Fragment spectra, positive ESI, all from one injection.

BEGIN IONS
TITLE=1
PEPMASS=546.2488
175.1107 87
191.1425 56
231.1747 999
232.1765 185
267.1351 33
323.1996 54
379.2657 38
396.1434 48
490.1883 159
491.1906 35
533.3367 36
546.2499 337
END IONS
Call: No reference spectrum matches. Candidate ion formulas, none certain: C27H41NNaO7S+ (score 0.15, explains 81%). It comes off at 9.1 min.

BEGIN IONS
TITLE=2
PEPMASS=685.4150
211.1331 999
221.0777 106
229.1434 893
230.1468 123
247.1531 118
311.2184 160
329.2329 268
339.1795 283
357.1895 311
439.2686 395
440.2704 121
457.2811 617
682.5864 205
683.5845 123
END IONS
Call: Tentative composition C36H61O12+. It comes off at 9.5 min.

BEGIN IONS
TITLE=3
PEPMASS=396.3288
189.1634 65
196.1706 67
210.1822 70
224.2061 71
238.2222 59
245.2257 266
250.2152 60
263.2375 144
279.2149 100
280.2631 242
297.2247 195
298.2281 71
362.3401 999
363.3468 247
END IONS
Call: Tentative composition C24H46NOS+. It comes off at 9.0 min.

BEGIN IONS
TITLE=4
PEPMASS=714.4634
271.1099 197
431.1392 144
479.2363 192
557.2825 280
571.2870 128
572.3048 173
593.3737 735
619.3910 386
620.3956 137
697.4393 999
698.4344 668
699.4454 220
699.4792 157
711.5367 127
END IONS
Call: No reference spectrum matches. No confident formula. Neutral losses: NH3 to 697.4393. It comes off at 11.3 min.

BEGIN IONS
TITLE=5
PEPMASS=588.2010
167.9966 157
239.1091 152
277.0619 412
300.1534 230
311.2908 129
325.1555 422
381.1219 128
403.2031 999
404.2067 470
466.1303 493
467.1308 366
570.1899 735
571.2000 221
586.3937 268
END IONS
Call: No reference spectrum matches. Candidate ion formulas, none certain: C28H34N3O9S+ (score 0.24, explains 85%). Neutral losses: H2O to 570.1899. It comes off at 8.7 min.

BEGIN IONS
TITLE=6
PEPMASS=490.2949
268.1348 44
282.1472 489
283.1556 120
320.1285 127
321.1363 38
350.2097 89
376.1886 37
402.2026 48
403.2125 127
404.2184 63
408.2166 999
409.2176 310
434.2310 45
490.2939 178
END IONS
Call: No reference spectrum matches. Candidate ion formulas, none certain: C31H40NO4+ (score 0.74, explains 78%). Top candidate: [M+H]+ of C31H39NO4. It comes off at 9.2 min.

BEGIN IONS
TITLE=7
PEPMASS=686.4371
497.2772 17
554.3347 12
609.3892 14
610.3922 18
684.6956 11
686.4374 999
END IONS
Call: Tentative composition C42H63NaO4P+. The selected precursor is its M+1 isotope peak. It comes off at 11.4 min.

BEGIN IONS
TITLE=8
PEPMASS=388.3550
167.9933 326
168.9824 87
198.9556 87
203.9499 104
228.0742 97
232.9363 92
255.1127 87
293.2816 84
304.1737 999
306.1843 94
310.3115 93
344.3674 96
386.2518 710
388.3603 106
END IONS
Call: Tentative composition C24H47NNaO+. Another ion of the same compound would help confirm this. Much of the strong signal is not assigned to this ion. It comes off at 9.8 min.

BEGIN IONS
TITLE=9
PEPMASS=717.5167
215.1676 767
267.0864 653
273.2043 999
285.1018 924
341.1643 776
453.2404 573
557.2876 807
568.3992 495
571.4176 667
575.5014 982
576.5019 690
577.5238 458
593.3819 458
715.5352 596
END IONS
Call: Tentative composition C38H74N2O8P+. Another ion of the same compound would help confirm this. It comes off at 10.0 min.

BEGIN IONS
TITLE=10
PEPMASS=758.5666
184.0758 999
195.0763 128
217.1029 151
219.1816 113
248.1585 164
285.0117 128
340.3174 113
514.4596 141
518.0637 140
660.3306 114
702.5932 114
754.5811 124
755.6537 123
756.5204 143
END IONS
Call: Tentative composition C42H81NO8P+. It comes off at 10.9 min.

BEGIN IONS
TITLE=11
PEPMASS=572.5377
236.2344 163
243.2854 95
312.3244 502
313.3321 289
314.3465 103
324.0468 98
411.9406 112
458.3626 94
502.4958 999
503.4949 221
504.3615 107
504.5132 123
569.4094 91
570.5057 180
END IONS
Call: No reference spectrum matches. Candidate ion formulas, none certain: C38H70NO2+ (score 0.08, explains 27%). It comes off at 11.5 min.

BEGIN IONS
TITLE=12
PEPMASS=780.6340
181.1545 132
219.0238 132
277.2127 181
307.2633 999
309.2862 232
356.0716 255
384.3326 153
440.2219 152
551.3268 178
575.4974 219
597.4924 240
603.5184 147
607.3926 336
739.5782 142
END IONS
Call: Tentative composition C46H86NO8+. It comes off at 11.4 min.

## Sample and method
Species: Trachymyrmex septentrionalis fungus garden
Mass spectrometer: maXis
Material: fungus garden
Method: C18 reversed phase, ESI, maXis Q-TOF
Extract: dichloromethane/methanol
Project: NSF T septentrionalis Fungus Gardens Extracts 01
